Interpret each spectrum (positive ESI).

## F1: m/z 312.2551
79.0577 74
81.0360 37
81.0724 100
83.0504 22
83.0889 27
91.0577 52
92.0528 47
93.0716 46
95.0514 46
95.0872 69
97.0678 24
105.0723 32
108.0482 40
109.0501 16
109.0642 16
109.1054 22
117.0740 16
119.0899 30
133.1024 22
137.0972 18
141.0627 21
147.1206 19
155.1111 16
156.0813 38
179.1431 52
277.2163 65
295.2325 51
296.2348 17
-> Composition C18H34NO3+; not identified further. This scan alone may not settle the call. Much of the strong signal is not assigned to this ion. RT 3.3 min.

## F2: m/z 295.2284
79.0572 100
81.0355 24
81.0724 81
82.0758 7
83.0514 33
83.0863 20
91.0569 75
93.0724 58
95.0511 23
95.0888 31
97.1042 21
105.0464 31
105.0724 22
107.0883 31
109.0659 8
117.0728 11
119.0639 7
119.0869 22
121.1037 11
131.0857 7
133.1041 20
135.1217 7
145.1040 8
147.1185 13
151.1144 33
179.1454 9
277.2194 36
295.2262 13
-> Composition C18H31O3+; not identified further. This scan alone may not settle the call. Much of the strong signal is not assigned to this ion. RT 3.3 min.

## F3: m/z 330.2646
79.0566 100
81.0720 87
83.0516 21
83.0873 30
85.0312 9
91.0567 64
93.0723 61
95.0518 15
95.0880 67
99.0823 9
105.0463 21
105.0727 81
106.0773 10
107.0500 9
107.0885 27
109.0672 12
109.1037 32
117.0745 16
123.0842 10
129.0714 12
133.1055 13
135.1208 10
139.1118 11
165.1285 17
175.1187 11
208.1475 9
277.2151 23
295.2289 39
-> Composition C18H36NO4+; not identified further. This scan alone may not settle the call. Much of the strong signal is not assigned to this ion. RT 3.3 min.

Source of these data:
Organism or sample type: Mus musculus
MS platform: maXis
Preparation in this study: Two-step extraction: 50% methanol then 3:1 dichloromethane:methanol. Kinetex C8 50x2.1 mm column, water and acetonitrile with 0.1% formic acid, maXis QTOF mass spectrometer.
Run details: material: heart tissue; health: uninfected control
Data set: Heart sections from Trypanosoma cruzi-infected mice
